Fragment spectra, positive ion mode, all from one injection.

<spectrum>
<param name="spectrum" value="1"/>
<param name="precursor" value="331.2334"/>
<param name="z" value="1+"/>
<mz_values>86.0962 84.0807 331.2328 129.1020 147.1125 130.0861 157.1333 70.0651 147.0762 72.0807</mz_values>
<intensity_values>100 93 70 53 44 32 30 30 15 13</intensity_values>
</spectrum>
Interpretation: Tentatively alanylisoleucyllysine, CCC(C)C(NC(=O)C(C)N)C(=O)NC(CCCCN)C(=O)O or a related isomer (C15H30N4O4, [M+H]+). Likely class: Polypeptides. Elutes at 23 s.
Annotated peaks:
70.0651 C4H8N+
72.0807 C4H10N+
84.0807 C5H10N+
86.0962 C5H12N+
129.1020 C6H13N2O+
130.0861 C6H12NO2+
147.0762 C5H11N2O3+
147.1125 C6H15N2O2+
157.1333 C8H17N2O+
331.2328 C15H31N4O4+ precursor
Chance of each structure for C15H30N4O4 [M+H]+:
alanylisoleucyllysine, CCC(C)C(NC(=O)C(C)N)C(=O)NC(CCCCN)C(=O)O (0.08)
alanylleucyllysine, CC(C)CC(NC(=O)C(C)N)C(=O)NC(CCCCN)C(=O)O (0.06)
something else (0.86)

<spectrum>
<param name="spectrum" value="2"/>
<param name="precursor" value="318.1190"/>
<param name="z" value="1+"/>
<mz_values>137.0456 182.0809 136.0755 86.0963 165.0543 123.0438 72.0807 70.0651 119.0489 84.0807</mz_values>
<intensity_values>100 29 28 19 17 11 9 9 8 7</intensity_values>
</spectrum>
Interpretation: Formula candidates: C14H16N5O4+ (98% of fragment height). The first would be C14H15N5O4 as [M+H]+. If C14H16N5O4+: assigned ions: 182.0809 C9H12NO3+, 165.0543 C9H9O3+, 137.0456 C5H5N4O+, 136.0755 C8H10NO+, 123.0438 C7H7O2+, 119.0489 C8H7O+, 84.0807 C5H10N+, 72.0807 C4H10N+, 70.0651 C4H8N+. Elutes at 23 s.

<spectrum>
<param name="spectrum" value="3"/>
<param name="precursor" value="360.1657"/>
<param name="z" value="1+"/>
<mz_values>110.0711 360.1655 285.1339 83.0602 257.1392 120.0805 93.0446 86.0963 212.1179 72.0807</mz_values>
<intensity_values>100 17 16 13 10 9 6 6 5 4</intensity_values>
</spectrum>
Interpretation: Likely NC(Cc1cnc[nH]1)C(=O)NC(Cc1ccccc1)C(=O)NCC(=O)O or a close isomer (C17H21N5O4, [M+H]+). Likely class: Polypeptides. Elutes at 27 s.
Annotated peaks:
83.0602 C4H7N2+
86.0963 C5H12N+
93.0446 C5H5N2+
110.0711 C5H8N3+
120.0805 C8H10N+
212.1179 C13H14N3+
257.1392 C14H17N4O+
285.1339 C15H17N4O2+ loss of C2H5NO2
360.1655 C17H22N5O4+ precursor
Chance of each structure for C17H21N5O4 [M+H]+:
NC(Cc1cnc[nH]1)C(=O)NC(Cc1ccccc1)C(=O)NCC(=O)O (0.77)
something else (0.23)

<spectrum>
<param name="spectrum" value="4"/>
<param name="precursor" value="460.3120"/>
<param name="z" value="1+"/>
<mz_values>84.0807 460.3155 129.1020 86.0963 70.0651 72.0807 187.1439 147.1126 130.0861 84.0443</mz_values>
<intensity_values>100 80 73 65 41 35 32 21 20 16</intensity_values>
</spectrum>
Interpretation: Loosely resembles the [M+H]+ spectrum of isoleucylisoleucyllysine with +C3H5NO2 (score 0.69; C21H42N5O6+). Formula candidates: C21H42N5O6+ (97% of fragment height). The first would be C21H41N5O6 as [M+H]+. If C21H42N5O6+: main product ions: 187.1439 C9H19N2O2+, 147.1126 C6H15N2O2+, 130.0861 C6H12NO2+, 129.1020 C6H13N2O+, 86.0963 C5H12N+, 84.0807 C5H10N+, 84.0443 C4H6NO+, 72.0807 C4H10N+, 70.0651 C4H8N+. Elutes at 34 s.

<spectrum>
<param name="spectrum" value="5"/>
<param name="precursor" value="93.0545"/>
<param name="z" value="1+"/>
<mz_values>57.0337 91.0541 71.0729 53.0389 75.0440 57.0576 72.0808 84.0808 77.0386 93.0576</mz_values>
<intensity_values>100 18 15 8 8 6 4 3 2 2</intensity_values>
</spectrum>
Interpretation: [M+H]+ of C3H8O3, probably Glycerol, OCC(O)CO. Likely class: Organooxygen compounds. Elutes at 39 s.
Annotated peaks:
57.0337 C3H5O+ loss of 2 H2O
75.0440 C3H7O2+ loss of H2O
Chance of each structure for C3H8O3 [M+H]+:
Glycerol, OCC(O)CO (0.80)
something else (0.20)

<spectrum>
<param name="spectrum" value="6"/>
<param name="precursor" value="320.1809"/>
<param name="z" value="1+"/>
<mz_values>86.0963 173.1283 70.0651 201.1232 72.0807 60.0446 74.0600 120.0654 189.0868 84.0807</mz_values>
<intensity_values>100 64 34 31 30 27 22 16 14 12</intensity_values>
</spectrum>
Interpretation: Likely formula C13H25N3O6 ([M+H]+, ion C13H26N3O6+). A better scan would help confirm this. Elutes at 39 s.
Annotated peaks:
60.0446 C2H6NO+
70.0651 C4H8N+
72.0807 C4H10N+
74.0600 C3H8NO+
84.0807 C5H10N+
86.0963 C5H12N+
120.0654 C4H10NO3+
173.1283 C8H17N2O2+
189.0868 C7H13N2O4+
201.1232 C9H17N2O3+
Chance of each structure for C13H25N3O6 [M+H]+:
Ser-Thr-Ile, CCC(C)C(NC(=O)C(NC(=O)C(N)CO)C(C)O)C(=O)O (0.06)
Ser-Thr-Leu, CC(C)CC(NC(=O)C(NC(=O)C(N)CO)C(C)O)C(=O)O (0.04)
something else (0.90)

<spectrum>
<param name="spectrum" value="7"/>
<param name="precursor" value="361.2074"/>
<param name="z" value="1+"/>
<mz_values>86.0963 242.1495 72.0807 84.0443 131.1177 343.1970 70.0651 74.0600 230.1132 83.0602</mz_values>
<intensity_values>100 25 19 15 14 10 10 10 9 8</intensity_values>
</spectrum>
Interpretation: Tentatively Ile-Gln-Thr, CCC(C)C(N)C(=O)NC(CCC(N)=O)C(=O)NC(C(=O)O)C(C)O or a related isomer (C15H28N4O6, [M+H]+). Elutes at 44 s.
Annotated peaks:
70.0651 C4H8N+
72.0807 C4H10N+
74.0600 C3H8NO+
83.0602 C4H7N2+
84.0443 C4H6NO+
86.0963 C5H12N+
131.1177 C6H15N2O+
230.1132 C9H16N3O4+
242.1495 C11H20N3O3+
343.1970 C15H27N4O5+ loss of H2O
Chance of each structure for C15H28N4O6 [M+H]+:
Ile-Gln-Thr, CCC(C)C(N)C(=O)NC(CCC(N)=O)C(=O)NC(C(=O)O)C(C)O (0.25)
Leu-Gln-Thr, CC(C)CC(N)C(=O)NC(CCC(N)=O)C(=O)NC(C(=O)O)C(C)O (0.07)
something else (0.68)

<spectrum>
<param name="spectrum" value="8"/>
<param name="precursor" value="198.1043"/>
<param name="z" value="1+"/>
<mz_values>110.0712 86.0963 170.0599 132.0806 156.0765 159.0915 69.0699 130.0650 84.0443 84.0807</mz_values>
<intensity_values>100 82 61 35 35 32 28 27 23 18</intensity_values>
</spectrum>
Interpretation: Low-mass fragments fit 130.0650 C9H8N+, 110.0712 C5H8N3+, 86.0963 C5H12N+, 84.0807 C5H10N+, 69.0699 C5H9+. Elutes at 44 s.

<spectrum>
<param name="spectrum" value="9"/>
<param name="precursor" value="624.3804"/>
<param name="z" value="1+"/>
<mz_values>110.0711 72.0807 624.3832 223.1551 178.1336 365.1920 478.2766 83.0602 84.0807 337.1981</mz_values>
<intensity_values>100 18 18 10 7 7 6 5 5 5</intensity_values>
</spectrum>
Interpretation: Low-mass fragments fit 110.0711 C5H8N3+, 84.0807 C5H10N+, 83.0602 C4H7N2+, 72.0807 C4H10N+. Elutes at 45 s.

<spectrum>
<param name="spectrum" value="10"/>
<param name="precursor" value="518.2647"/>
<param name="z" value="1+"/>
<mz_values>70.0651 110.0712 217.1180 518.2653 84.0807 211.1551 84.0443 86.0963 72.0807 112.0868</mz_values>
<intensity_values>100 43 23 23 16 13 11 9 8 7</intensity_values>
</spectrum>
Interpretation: Low-mass fragments fit 112.0868 C5H10N3+, 110.0712 C5H8N3+, 86.0963 C5H12N+, 84.0807 C5H10N+, 84.0443 C4H6NO+, 72.0807 C4H10N+, 70.0651 C4H8N+. Elutes at 46 s.

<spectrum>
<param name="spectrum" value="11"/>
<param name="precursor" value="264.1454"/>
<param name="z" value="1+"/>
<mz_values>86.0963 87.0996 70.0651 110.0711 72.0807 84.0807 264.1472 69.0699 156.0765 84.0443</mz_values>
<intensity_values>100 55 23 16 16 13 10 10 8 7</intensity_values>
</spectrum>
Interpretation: Low-mass fragments fit 156.0765 C6H10N3O2+, 110.0711 C5H8N3+, 86.0963 C5H12N+, 84.0807 C5H10N+, 84.0443 C4H6NO+, 72.0807 C4H10N+, 70.0651 C4H8N+, 69.0699 C5H9+. Elutes at 46 s.

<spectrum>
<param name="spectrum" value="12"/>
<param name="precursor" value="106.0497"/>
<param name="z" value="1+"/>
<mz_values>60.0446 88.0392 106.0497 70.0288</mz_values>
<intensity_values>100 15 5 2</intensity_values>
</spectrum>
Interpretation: [M+H]+ of C3H7NO3, probably SERINE, NC(CO)C(=O)O. Likely class: Carboxylic acids and derivatives. Elutes at 48 s.
Annotated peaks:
60.0446 C2H6NO+ loss of CH2O2
88.0392 C3H6NO2+ loss of H2O
106.0497 C3H8NO3+ precursor
Chance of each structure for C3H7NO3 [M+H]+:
SERINE, NC(CO)C(=O)O (0.82)
something else (0.18)

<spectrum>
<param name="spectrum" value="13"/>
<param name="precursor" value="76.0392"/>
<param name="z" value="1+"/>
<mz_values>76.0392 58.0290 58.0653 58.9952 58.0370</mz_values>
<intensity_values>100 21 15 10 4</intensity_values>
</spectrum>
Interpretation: Likely formula C2H5NO2 ([M+H]+, ion C2H6NO2+). Elutes at 48 s.

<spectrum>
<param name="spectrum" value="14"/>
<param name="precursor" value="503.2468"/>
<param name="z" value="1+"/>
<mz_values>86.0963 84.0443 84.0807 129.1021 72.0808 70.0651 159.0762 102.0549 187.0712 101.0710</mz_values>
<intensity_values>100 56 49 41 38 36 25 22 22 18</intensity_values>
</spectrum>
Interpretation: Best ion formula, uncertain: C20H35N6O9+. A better scan would help confirm this. Elutes at 50 s.
Annotated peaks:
70.0651 C4H8N+
72.0808 C4H10N+
84.0443 C4H6NO+
84.0807 C5H10N+
86.0963 C5H12N+
101.0710 C4H9N2O+
102.0549 C4H8NO2+
129.1021 C6H13N2O+
159.0762 C6H11N2O3+
187.0712 C7H11N2O4+

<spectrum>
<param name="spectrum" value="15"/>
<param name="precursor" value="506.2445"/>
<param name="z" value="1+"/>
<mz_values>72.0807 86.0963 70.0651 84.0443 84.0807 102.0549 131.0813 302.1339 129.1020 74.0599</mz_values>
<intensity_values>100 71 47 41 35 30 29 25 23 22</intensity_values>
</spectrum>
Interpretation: Best ion formula, uncertain: C20H36N5O10+. Elutes at 50 s.
Annotated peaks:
70.0651 C4H8N+
72.0807 C4H10N+
74.0599 C3H8NO+
84.0443 C4H6NO+
84.0807 C5H10N+
86.0963 C5H12N+
102.0549 C4H8NO2+
129.1020 C6H13N2O+
131.0813 C5H11N2O2+
302.1339 C12H20N3O6+

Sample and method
Sample origin: Mus musculus
Acquired on: Q Exactive
This injection: health: uninfected; method: C8 reverse phase, positive ESI, Q Exactive Plus, ddMS2; time: 12 days; stomach position: left; material: stomach tissue
Study: Mice GIMap Stomach Positive
Repository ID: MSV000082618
